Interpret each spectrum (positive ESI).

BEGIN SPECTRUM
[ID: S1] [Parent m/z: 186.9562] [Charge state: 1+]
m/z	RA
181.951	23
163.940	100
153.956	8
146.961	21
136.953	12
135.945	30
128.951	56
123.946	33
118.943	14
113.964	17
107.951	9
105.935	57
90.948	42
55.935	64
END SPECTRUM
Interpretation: Reads as inorganic or metal-containing ion. (p = 0.80). Retention time: 0.1 min.

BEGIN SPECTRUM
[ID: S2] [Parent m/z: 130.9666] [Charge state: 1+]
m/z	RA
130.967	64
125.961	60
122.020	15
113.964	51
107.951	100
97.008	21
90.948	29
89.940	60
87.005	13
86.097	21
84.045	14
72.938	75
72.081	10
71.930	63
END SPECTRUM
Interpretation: Likely iron adduct ion: FeC2H5NO2+. (p = 0.97). Retention time: 0.1 min.

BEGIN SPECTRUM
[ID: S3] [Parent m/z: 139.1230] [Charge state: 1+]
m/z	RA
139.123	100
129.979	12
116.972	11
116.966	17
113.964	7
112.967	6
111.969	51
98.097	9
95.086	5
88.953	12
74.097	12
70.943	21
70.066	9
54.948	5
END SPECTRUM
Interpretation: Tentative composition C8H15N2+. This ion alone may not settle the call. Much of the strong signal is not assigned to this ion. Retention time: 0.1 min.

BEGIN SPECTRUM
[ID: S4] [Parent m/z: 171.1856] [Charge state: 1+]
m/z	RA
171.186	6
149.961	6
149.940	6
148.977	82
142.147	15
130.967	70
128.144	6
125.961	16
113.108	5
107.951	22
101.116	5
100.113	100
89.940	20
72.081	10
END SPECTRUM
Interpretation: The ion is C10H23N2+. A better scan would help confirm this. Much of the strong signal is not assigned to this ion. Retention time: 0.1 min.

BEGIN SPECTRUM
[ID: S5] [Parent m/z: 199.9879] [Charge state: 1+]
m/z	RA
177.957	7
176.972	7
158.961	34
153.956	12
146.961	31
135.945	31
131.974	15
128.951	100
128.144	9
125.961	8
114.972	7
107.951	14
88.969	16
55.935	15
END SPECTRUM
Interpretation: Reads as inorganic or metal-containing ion. (p = 0.80). Retention time: 0.1 min.

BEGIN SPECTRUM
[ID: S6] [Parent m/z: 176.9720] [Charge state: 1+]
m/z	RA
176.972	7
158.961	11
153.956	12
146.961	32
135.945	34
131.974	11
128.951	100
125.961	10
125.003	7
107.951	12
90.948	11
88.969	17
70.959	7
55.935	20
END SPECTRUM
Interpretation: Reads as inorganic or metal-containing ion. (p = 0.80). Retention time: 0.1 min.

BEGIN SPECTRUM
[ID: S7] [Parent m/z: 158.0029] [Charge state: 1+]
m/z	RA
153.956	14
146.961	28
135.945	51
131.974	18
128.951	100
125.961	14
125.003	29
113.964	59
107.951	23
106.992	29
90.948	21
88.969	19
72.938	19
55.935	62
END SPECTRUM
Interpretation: Reads as inorganic or metal-containing ion. (p = 0.80). Retention time: 0.1 min.

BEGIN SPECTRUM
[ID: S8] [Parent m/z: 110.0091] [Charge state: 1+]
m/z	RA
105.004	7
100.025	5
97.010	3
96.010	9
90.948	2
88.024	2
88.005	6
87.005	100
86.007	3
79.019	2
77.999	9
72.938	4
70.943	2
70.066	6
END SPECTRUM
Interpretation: Likely magnesium adduct ion: MgC3H4NO2+. (p = 0.94). Retention time: 0.2 min.

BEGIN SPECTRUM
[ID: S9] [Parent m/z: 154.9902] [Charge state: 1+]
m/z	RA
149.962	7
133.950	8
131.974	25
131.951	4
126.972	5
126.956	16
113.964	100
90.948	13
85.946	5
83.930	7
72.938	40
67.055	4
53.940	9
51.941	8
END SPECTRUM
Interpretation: Reads as inorganic or metal-containing ion. (p = 0.80). Retention time: 0.2 min.

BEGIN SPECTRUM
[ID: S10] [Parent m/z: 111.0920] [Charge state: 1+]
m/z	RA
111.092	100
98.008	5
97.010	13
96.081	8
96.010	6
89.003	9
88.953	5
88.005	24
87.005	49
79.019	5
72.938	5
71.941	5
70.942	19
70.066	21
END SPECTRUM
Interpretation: Tentative composition C6H11N2+. A better scan would help confirm this. Retention time: 0.2 min.

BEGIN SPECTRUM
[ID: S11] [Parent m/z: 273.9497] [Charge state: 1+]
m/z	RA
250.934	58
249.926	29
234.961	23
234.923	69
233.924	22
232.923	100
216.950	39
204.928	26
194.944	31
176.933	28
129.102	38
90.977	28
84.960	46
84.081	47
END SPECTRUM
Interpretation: Reads as inorganic or metal-containing ion. (p = 0.80). Retention time: 0.2 min.

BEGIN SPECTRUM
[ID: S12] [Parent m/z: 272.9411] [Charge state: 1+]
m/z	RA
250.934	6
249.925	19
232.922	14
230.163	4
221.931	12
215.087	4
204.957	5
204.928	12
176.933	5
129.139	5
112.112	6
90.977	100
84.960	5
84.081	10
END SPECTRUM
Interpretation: Reads as inorganic or metal-containing ion. (p = 0.80). Retention time: 0.2 min.

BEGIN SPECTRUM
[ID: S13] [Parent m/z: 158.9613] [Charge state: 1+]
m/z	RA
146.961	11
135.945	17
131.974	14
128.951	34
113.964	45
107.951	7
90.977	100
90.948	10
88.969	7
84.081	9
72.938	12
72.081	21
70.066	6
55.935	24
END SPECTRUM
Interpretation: Reads as inorganic or metal-containing ion. (p = 0.80). Retention time: 0.2 min.

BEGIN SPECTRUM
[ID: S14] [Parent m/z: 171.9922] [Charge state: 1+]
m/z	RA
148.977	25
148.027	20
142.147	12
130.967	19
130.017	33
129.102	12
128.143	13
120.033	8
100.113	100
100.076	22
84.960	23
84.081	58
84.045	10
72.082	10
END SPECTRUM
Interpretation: Likely iron adduct ion: FeC4H8N2O2+. A better scan would help confirm this. (p = 0.89). Retention time: 0.2 min.

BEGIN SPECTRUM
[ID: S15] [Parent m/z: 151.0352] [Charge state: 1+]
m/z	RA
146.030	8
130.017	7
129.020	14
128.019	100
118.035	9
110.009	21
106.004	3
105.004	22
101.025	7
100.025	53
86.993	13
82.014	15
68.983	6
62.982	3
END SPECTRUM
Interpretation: Likely magnesium adduct ion: MgC5H7N2O2+. (p = 0.79). Retention time: 0.2 min.

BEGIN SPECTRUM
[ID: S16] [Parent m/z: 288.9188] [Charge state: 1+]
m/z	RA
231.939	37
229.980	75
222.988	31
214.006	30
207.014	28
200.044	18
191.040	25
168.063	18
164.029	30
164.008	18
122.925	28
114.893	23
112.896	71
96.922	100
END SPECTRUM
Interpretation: Reads as inorganic or metal-containing ion. (p = 0.80). Retention time: 0.2 min.

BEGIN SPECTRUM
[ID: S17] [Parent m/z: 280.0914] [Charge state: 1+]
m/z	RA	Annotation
280.092	42	precursor
262.128	32
262.092	11
244.118	17
221.019	100	C5H11NaO6P+ (loss of C3H9N)
216.123	18
180.066	8
150.077	20
118.087	10	C5H12NO2+ (loss of C3H8NaO4P)
104.107	83	C5H14NO+ (loss of C3H6NaO5P)
97.029	8	C5H5O2+ (loss of C3H15NNaO4P)
86.097	17	C5H12N+ (loss of C3H8NaO6P)
81.034	10	C5H5O+ (loss of C3H15NNaO5P)
72.081	12	C4H10N+
END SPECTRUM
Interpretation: Tentatively Glycero-3-phosphocholine, C[N+](C)(C)CCOP(=O)([O-])OCC(O)CO (C8H20NO6P, [M+Na]+). (p = 0.58). Retention time: 0.2 min.
Chance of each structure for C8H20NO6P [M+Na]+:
  Glycero-3-phosphocholine, C[N+](C)(C)CCOP(=O)([O-])OCC(O)CO: 58%
  something else: 42%

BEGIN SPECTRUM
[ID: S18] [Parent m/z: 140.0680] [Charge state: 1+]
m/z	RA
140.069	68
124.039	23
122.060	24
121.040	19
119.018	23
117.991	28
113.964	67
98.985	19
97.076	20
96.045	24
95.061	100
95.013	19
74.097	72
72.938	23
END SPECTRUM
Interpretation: Reads as inorganic or metal-containing ion. A better scan would help confirm this. (p = 0.78). Retention time: 0.2 min.

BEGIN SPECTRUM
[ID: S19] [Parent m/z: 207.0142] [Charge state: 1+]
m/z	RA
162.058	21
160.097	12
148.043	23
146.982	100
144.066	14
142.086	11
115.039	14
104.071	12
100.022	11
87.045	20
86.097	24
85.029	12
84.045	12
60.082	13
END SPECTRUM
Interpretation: Tentative composition C5H9KN2NaO3+. This ion alone may not settle the call. Retention time: 0.3 min.

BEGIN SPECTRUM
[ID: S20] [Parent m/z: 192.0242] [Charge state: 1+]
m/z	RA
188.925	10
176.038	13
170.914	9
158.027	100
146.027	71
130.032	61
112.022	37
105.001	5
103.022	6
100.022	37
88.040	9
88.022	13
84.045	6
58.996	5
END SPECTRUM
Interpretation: Candidate ion formulas, none certain: C6H11NO2PS+ 0.33. Retention time: 0.3 min.

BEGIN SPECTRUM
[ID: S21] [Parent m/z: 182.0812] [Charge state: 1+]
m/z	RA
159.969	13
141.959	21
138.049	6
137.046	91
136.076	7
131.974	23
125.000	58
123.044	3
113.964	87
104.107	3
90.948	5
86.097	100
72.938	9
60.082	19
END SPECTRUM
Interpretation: The ion is C9H12NO3+. Retention time: 0.3 min.

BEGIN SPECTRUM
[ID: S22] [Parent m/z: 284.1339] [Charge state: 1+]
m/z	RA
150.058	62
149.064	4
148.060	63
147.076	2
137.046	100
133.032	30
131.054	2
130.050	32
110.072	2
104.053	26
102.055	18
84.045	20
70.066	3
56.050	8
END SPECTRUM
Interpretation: The ion is C10H22NO8+. This ion alone may not settle the call. Retention time: 0.3 min.

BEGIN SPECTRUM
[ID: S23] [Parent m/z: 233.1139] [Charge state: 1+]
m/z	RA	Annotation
216.087	52	C9H14NO5+ (loss of NH3)
179.972	42
177.992	40
170.081	48	C8H12NO3+ (loss of CH5NO2)
156.066	29	C7H10NO3+ (loss of C2H7NO2)
151.977	100
137.046	33
133.966	98
130.050	45	C5H8NO3+ (loss of C4H9NO2)
104.071	89	C4H10NO2+ (loss of C5H7NO3)
86.097	36	C5H12N+ (loss of C4H5NO5)
84.045	43	C4H6NO+ (loss of C5H11NO4)
72.081	33	C4H10N+ (loss of C5H7NO5)
70.066	74	C4H8N+ (loss of C5H9NO5)
END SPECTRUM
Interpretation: C9H17N2O5+; most likely C9H16N2O5 as [M+H]+. No structure assigned. Likely class: Carboxylic acids and derivatives. (p = 0.81). Retention time: 0.3 min.

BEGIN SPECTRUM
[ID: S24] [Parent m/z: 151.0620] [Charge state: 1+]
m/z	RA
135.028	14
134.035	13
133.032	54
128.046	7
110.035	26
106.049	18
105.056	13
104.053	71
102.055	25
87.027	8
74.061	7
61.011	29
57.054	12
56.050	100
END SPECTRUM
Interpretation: Tentative composition C6H7N4O+. Much of the strong signal is not assigned to this ion. Retention time: 0.3 min.

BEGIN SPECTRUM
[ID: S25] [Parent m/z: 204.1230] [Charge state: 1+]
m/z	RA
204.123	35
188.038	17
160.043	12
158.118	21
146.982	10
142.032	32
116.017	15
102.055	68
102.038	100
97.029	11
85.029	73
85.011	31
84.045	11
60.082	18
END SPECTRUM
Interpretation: The ion is C9H18NO4+. Retention time: 0.3 min.

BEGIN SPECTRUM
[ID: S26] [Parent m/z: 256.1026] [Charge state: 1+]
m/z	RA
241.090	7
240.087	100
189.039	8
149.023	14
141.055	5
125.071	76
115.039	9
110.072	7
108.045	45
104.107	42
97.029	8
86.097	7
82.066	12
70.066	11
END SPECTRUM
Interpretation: The ion is C8H18NO8+. A better scan would help confirm this. Much of the strong signal is not assigned to this ion. Retention time: 0.3 min.

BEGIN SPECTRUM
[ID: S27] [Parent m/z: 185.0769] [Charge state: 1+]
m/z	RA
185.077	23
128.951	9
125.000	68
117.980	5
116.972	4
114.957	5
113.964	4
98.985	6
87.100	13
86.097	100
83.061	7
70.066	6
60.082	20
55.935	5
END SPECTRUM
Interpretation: The ion is C5H15NO4P+. Likely class: Organonitrogen compounds. What was isolated is the M+1 isotope of that ion. (p = 0.98). Retention time: 0.4 min.

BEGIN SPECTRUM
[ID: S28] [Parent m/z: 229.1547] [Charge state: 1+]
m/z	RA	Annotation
229.155	100	precursor
170.081	1	C8H12NO3+ (loss of C3H9N)
143.090	2
142.086	12	C7H12NO2+ (loss of C4H9NO)
141.000	2
131.975	1
128.951	1
124.076	1	C7H10NO+ (loss of C4H11NO2)
113.964	5
86.097	1	C5H12N+ (loss of C6H9NO3)
86.061	1	C4H8NO+ (loss of C7H13NO2)
70.066	8	C4H8N+ (loss of C7H13NO3)
60.082	3	C3H10N+ (loss of C8H11NO3)
58.066	1	C3H8N+ (loss of C8H13NO3)
END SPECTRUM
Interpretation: Tentatively Tmap, CC(C(=O)N1CCCC1C(=O)[O-])[N+](C)(C)C (C11H21N2O3, [M]+). Likely class: Carboxylic acids and derivatives. (p = 0.66). Retention time: 0.4 min.
Chance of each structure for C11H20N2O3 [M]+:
  Tmap, CC(C(=O)N1CCCC1C(=O)[O-])[N+](C)(C)C: 66%
  something else: 34%

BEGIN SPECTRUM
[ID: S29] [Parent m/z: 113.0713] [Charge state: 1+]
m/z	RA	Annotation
113.071	4	precursor
108.959	1
96.081	3
96.045	1
91.058	5
90.948	12
86.072	2
73.047	3
72.938	36
71.069	5
71.030	1
70.066	100	C4H8N+ (loss of HNCO)
68.050	2
55.935	2
END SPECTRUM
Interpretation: Tentative composition C5H9N2O+. (p = 0.70). Retention time: 0.4 min.
Chance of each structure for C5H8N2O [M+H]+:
  4,5-dimethyl-1,5-dihydroimidazol-2-one, CC1=NC(=O)NC1C: 32%
  4-methyl-3,4-dihydro-1H-pyrimidin-2-one, CC1C=CNC(=O)N1: 3%
  something else: 65%

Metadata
Species: Homo sapiens
Acquired on: Q Exactive
Study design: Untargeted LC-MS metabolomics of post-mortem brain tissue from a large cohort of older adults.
Sample: material: brain tissue
Data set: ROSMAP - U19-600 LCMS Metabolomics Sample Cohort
